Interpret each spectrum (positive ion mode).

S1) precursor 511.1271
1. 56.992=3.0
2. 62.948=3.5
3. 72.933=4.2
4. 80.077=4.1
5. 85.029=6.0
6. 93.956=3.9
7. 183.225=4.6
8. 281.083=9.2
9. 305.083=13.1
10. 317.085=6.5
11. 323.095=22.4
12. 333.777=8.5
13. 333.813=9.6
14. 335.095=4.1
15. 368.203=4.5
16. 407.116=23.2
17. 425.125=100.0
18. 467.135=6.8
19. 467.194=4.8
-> Neutral losses: C3H2O3 to 425.125. Small ions: 85.029 C4H5O2+. RT 5.2 min.

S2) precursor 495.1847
1. 127.039=0.9
2. 151.075=0.9
3. 152.079=1.1
4. 161.031=0.8
5. 164.070=1.0
6. 189.090=0.9
7. 247.131=24.9 (C13H20NaO3+)
8. 271.041=4.0
9. 287.128=1.2 (C17H19O4+)
10. 288.130=1.7
11. 289.053=3.4 (C9H14NaO9+)
12. 329.066=3.0
13. 330.967=0.9
14. 332.158=1.1
15. 333.754=2.0
16. 333.791=2.1
17. 409.183=3.3 (C19H30NaO8+)
18. 444.776=0.9
19. 451.194=27.1 (C21H32NaO9+)
20. 495.184=100.0 (C22H32NaO11+ precursor)
-> C22H32NaO11+; most likely C22H32O11 as [M+Na]+. No structure assigned. (p = 0.89). RT 4.9 min.

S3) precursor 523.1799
1. 54.968=4.3
2. 102.923=4.5
3. 193.178=5.3
4. 245.981=5.4
5. 259.738=5.9
6. 313.896=5.8
7. 401.141=74.0 (C16H26NaO10+)
8. 421.864=5.7
9. 523.176=100.0 (C23H32NaO12+ precursor)
-> Best ion formula, uncertain: C23H32NaO12+. A better scan would help confirm this. (p = 0.71). RT 5.1 min.

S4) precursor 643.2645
1. 61.929=3.4
2. 80.936=4.1
3. 102.048=4.3
4. 121.065=21.4 (C8H9O+)
5. 123.123=3.8
6. 133.029=11.4 (C8H5O2+)
7. 134.061=5.4 (C8H8NO+)
8. 149.060=16.5 (C9H9O2+)
9. 164.070=6.2 (C9H10NO2+)
10. 165.054=7.6 (C9H9O3+)
11. 175.039=19.9 (C10H7O3+)
12. 177.055=62.5 (C10H9O3+)
13. 192.066=5.2 (C10H10NO3+)
14. 201.055=40.5 (C12H9O3+)
15. 293.079=7.7
16. 307.097=6.0 (C19H15O4+)
17. 312.124=21.3 (C18H18NO4+)
18. 325.107=58.8 (C19H17O5+)
19. 338.139=5.1 (C20H20NO4+)
20. 351.088=5.0 (C20H15O6+)
21. 364.854=4.6
22. 377.231=5.8
23. 395.239=9.9
24. 462.191=100.0 (C27H28NO6+)
-> [M+H]+ of C36H38N2O9; a weak lead is Cannabisin E, COc1cc(C(O)C(Oc2ccc(C=CC(=O)NCCc3ccc(O)cc3)cc2OC)C(=O)NCCc2ccc(O)cc2)ccc1O or something close to it. (p = 0.52). RT 5.1 min.
Possible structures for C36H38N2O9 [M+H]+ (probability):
Cannabisin E, COc1cc(C(O)C(Oc2ccc(C=CC(=O)NCCc3ccc(O)cc3)cc2OC)C(=O)NCCc2ccc(O)cc2)ccc1O, p=0.35
COc1cc(C=CC(=O)NCCc2ccc(O)cc2)cc(OC(C(=O)NCCc2ccc(O)cc2)C(O)c2ccc(O)c(OC)c2)c1, p=0.11
not listed, p=0.54

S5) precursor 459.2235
1. 69.071=2.2
2. 83.050=2.1
3. 85.029=2.2
4. 95.086=6.0 (C7H11+)
5. 107.086=3.0
6. 109.101=33.4 (C8H13+)
7. 119.086=19.8 (C9H11+)
8. 121.101=4.8 (C9H13+)
9. 123.081=4.0 (C8H11O+)
10. 127.039=3.7
11. 133.101=7.1 (C10H13+)
12. 135.117=51.4 (C10H15+)
13. 137.096=6.5 (C9H13O+)
14. 149.133=3.2
15. 151.112=2.2
16. 151.148=4.5 (C11H19+)
17. 165.164=2.1
18. 175.148=36.3 (C13H19+)
19. 193.159=52.3 (C13H21O+)
20. 211.169=100.0 (C13H23O2+)
-> [M+H]+ of C22H34O10; a weak lead is CC1=CC(=O)CC(C)(C)C1CCC(C)OC1OC(COC(=O)CC(=O)O)C(O)C(O)C1O or something close to it. Likely class: Fatty Acyls. (p = 0.70). RT 5.2 min.
Possible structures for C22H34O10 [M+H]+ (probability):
CC1=CC(=O)CC(C)(C)C1CCC(C)OC1OC(COC(=O)CC(=O)O)C(O)C(O)C1O, p=0.70
not listed, p=0.30

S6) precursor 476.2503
1. 71.086=3.2
2. 85.029=3.6
3. 86.061=4.3
4. 86.892=2.9
5. 99.081=16.5 (C6H11O+)
6. 127.040=6.6 (C6H7O3+)
7. 133.101=26.3 (C10H13+)
8. 137.096=13.7 (C9H13O+)
9. 145.050=4.1 (C6H9O4+)
10. 185.961=5.4
11. 191.143=28.2 (C13H19O+)
12. 198.113=77.4 (C10H16NO3+)
13. 216.123=100.0 (C10H18NO4+)
14. 227.971=3.0
15. 241.221=3.4
16. 244.209=3.0
17. 261.134=8.3 (C12H21O6+)
18. 287.992=4.0
19. 314.139=4.7
20. 314.196=8.5 (C16H28NO5+)
21. 333.782=5.3
22. 333.816=6.9
23. 360.165=38.5 (C16H26NO8+)
24. 378.175=25.3 (C16H28NO9+)
25. 409.154=18.0
26. 435.199=8.8
27. 451.163=32.6
28. 476.248=13.9 (C22H38NO10+ precursor)
-> Best ion formula, uncertain: C22H38NO10+. A better scan would help confirm this. (p = 0.59). RT 5.2 min.

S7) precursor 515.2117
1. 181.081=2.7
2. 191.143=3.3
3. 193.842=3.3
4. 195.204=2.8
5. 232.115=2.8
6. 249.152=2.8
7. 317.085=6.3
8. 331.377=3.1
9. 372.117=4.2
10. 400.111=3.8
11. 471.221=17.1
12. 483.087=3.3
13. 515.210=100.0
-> Best ion formula, uncertain: C22H36NaO12+. A better scan would help confirm this. RT 5.1 min.

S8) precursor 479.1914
1. 231.137=7.8 (C13H20NaO2+)
2. 258.849=3.6
3. 289.049=4.0
4. 301.073=20.1
5. 302.075=16.6 (C14H15NaO6+•)
6. 303.048=6.9 (C13H12NaO7+)
7. 303.077=31.5
8. 393.188=9.8 (C19H30NaO7+)
9. 435.199=43.3 (C21H32NaO8+)
10. 479.189=100.0 (C22H32NaO10+ precursor)
-> C22H32NaO10+; most likely C22H32O10 as [M+Na]+. No structure assigned. (p = 0.83). RT 5.0 min.
Possible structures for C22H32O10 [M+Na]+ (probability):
CC1=CC(=O)CC(C)(C)C1C=CC(C)OC1OC(COC(=O)CC(=O)O)C(O)C(O)C1O (in silico), p=0.12
not listed, p=0.88

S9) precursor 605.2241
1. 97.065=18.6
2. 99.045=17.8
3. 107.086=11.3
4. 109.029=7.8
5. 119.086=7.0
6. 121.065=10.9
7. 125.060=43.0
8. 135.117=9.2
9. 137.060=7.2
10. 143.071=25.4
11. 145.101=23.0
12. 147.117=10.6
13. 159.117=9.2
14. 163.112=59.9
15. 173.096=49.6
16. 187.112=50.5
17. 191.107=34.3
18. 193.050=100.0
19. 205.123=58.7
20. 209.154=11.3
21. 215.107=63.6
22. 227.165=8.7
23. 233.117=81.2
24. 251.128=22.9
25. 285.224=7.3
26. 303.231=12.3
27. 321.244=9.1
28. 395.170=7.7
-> Candidate ion formulas, none certain: C30H37O13+, score 0.74. If right, neutral C30H36O13, [M+H]+. Assuming C30H37O13+: main product ions: 395.170 C20H27O8+, 303.231 C20H31O2+, 251.128 C14H19O4+, 233.117 C14H17O3+, 227.165 C13H23O3+, 215.107 C14H15O2+, 209.154 C13H21O2+, 205.123 C13H17O2+, 193.050 C10H9O4+, 191.107 C12H15O2+, 187.112 C13H15O+, 173.096 C12H13O+, 163.112 C11H15O+, 159.117 C12H15+, 147.117 C11H15+, 145.101 C11H13+, 143.071 C7H11O3+, 137.060 C8H9O2+, 135.117 C10H15+, 125.060 C7H9O2+, 121.065 C8H9O+, 119.086 C9H11+, 109.029 C6H5O2+, 107.086 C8H11+, 99.045 C5H7O2+, 97.065 C6H9O+. RT 5.0 min.

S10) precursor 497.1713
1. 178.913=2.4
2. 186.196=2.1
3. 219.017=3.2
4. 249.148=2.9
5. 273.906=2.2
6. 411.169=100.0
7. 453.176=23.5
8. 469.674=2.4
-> Candidate ion formulas, none certain: C29H25N2O6+, score 0.10. RT 5.2 min.

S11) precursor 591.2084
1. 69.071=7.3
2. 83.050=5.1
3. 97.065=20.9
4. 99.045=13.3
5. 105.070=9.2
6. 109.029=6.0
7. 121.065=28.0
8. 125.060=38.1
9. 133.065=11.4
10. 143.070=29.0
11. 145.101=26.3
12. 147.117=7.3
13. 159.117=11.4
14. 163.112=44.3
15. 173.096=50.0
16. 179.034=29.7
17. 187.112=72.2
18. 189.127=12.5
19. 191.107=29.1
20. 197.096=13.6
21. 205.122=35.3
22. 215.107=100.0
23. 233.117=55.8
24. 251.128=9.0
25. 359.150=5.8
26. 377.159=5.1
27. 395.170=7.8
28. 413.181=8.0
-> Candidate ion formulas, none certain: C29H35O13+, score 0.78. Assuming C29H35O13+: fragment formulas: 413.181 C20H29O9+, 395.170 C20H27O8+, 377.159 C20H25O7+, 359.150 C20H23O6+, 251.128 C14H19O4+, 233.117 C14H17O3+, 215.107 C14H15O2+, 205.122 C13H17O2+, 197.096 C14H13O+, 191.107 C12H15O2+, 189.127 C13H17O+, 187.112 C13H15O+, 179.034 C9H7O4+, 173.096 C12H13O+, 163.112 C11H15O+, 159.117 C12H15+, 147.117 C11H15+, 145.101 C11H13+, 143.070 C7H11O3+, 133.065 C9H9O+, 125.060 C7H9O2+, 121.065 C8H9O+, 109.029 C6H5O2+, 105.070 C8H9+, 99.045 C5H7O2+, 97.065 C6H9O+, 83.050 C5H7O+, 69.071 C5H9+. RT 4.9 min.

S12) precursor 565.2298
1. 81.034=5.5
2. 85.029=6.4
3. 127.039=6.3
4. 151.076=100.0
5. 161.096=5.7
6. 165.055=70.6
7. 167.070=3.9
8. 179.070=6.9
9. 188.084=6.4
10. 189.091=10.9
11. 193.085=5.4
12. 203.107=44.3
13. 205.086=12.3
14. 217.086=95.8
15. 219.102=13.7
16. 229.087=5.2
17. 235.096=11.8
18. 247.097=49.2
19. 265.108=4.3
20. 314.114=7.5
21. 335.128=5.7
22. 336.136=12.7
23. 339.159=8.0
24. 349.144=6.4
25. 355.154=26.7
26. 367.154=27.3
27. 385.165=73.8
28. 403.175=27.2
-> Candidate ion formulas, none certain: C28H37O12+, score 0.41. Small ions: 127.039 C6H7O3+, 85.029 C4H5O2+, 81.034 C5H5O+. RT 5.3 min.

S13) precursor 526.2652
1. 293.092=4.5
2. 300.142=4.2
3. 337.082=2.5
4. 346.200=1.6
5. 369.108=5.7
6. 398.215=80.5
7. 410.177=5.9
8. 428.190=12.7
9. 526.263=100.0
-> C26H40NO10+; most likely C26H36O10 as [M+NH4]+. No structure assigned. A better scan would help confirm this. (p = 0.84). RT 5.4 min.

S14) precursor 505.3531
1. 119.086=15.9 (C9H11+)
2. 145.101=17.8 (C11H13+)
3. 147.117=14.2 (C11H15+)
4. 159.117=17.0 (C12H15+)
5. 161.133=14.9 (C12H17+)
6. 173.133=27.2 (C13H17+)
7. 175.148=22.3 (C13H19+)
8. 177.164=20.0 (C13H21+)
9. 185.133=13.0 (C14H17+)
10. 187.148=42.9 (C14H19+)
11. 189.164=23.2 (C14H21+)
12. 191.143=13.0 (C13H19O+)
13. 199.148=21.1 (C15H19+)
14. 201.164=32.1 (C15H21+)
15. 203.143=20.1 (C14H19O+)
16. 203.179=18.1 (C15H23+)
17. 205.159=100.0 (C14H21O+)
18. 213.164=14.6 (C16H21+)
19. 219.175=29.0 (C15H23O+)
20. 221.154=12.7 (C14H21O2+)
21. 393.316=20.6 (C28H41O+)
22. 405.315=20.8 (C29H41O+)
23. 411.329=12.9
24. 423.325=30.8 (C29H43O2+)
25. 439.322=15.0 (C29H43O3+)
26. 441.337=13.2 (C29H45O3+)
27. 451.320=16.5 (C30H43O3+)
28. 469.332=52.8 (C30H45O4+)
-> [M+H]+ of C30H48O6; a weak lead is Arjungenin, CC1(C)CCC2(C(=O)O)CCC3(C)C(=CCC4C5(C)CC(O)C(O)C(C)(CO)C5CCC43C)C2C1O or something close to it. Likely class: Prenol lipids. (p = 0.58). RT 5.0 min.
Possible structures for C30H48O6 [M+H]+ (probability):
Myrianthic acid, CC1CCC2(C(=O)O)CCC3(C)C(=CCC4C5(C)CC(O)C(O)C(C)(CO)C5CCC43C)C2C1(C)O, p=0.15
Arjungenin, CC1(C)CCC2(C(=O)O)CCC3(C)C(=CCC4C5(C)CC(O)C(O)C(C)(CO)C5CCC43C)C2C1O, p=0.10
1,2,3,19-Tetrahydroxyurs-12-en-28-oic acid, CC1CCC2(C(=O)O)CCC3(C)C(=CCC4C5(C)C(O)C(O)C(O)C(C)(C)C5CCC43C)C2C1(C)O, p=0.04
not listed, p=0.71

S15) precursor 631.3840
1. 85.029=64.0 (C4H5O2+)
2. 95.086=27.5 (C7H11+)
3. 107.086=29.6 (C8H11+)
4. 109.101=23.5 (C8H13+)
5. 119.086=30.9 (C9H11+)
6. 121.102=27.5 (C9H13+)
7. 127.039=24.1 (C6H7O3+)
8. 133.101=24.3 (C10H13+)
9. 145.050=27.3 (C6H9O4+)
10. 145.101=22.3 (C11H13+)
11. 161.133=26.7 (C12H17+)
12. 163.148=33.0 (C12H19+)
13. 173.133=29.0 (C13H17+)
14. 175.148=30.9 (C13H19+)
15. 187.148=34.0 (C14H19+)
16. 189.164=32.1 (C14H21+)
17. 191.143=43.5 (C13H19O+)
18. 199.148=22.5 (C15H19+)
19. 201.164=58.9 (C15H21+)
20. 205.158=29.1 (C14H21O+)
21. 217.159=21.5 (C15H21O+)
22. 219.174=63.8 (C15H23O+)
23. 233.190=22.4 (C16H25O+)
24. 405.315=62.1 (C29H41O+)
25. 407.331=38.3 (C29H43O+)
26. 423.326=100.0 (C29H43O2+)
27. 451.321=31.8 (C30H43O3+)
28. 469.332=43.3 (C30H45O4+)
-> C36H55O9+; most likely C36H54O9 as [M+H]+. No structure assigned. Likely class: Prenol lipids. (p = 0.75). RT 5.0 min.

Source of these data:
Source: Hibiscus sabdariffa
Instrument: Orbitrap Fusion
Sample: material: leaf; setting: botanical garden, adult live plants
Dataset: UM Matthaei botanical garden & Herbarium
